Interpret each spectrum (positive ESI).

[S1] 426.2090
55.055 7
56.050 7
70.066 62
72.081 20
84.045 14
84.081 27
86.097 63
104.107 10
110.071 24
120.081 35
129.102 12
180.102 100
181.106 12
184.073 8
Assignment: Small ions: 120.081 C8H10N+, 110.071 C5H8N3+, 104.107 C5H14NO+, 86.097 C5H12N+, 84.081 C5H10N+, 84.045 C4H6NO+, 72.081 C4H10N+, 70.066 C4H8N+, 56.050 C3H6N+, 55.055 C4H7+. Possible markers: 120.081 (phenylalanine immonium), 110.071 (histidine immonium), 84.081 (lysine or pipecolate immonium). Candidate ion formulas, none certain: C16H32N3O10+ 0.15. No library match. Retention 2.4 min.

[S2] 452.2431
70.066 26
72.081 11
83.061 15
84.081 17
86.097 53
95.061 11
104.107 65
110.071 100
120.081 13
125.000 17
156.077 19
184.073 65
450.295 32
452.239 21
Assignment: Tentative composition C20H39NO8P+. This scan alone may not settle the call. Retention 2.5 min.
Peaks:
  m/z 70.066 C4H8N+
  m/z 72.081 C4H10N+
  m/z 84.081 C5H10N+
  m/z 86.097 C5H12N+
  m/z 104.107 C5H14NO+
  m/z 120.081 C8H10N+
  m/z 125.000 C2H6O4P+
  m/z 184.073 C5H15NO4P+
  m/z 452.239 C20H39NO8P+ precursor

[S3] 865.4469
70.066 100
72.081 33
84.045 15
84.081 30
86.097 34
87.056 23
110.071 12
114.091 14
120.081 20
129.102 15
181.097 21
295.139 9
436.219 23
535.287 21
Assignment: Small ions: 120.081 C8H10N+, 110.071 C5H8N3+, 87.056 C3H7N2O+, 86.097 C5H12N+, 84.081 C5H10N+, 84.045 C4H6NO+, 72.081 C4H10N+, 70.066 C4H8N+. Possible markers: 120.081 (phenylalanine immonium), 86.097 (leucine or isoleucine immonium), 84.081 (lysine or pipecolate immonium). No formula scored well. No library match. Retention 2.6 min.

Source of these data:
Organism: Mus musculus
Instrument: Q Exactive Plus
Run details: material: large intestine tissue; intestine segment position: A; health: acute Chagas disease (T. cruzi infected); time: 10 days of treatment; treatment: carnitine
Study: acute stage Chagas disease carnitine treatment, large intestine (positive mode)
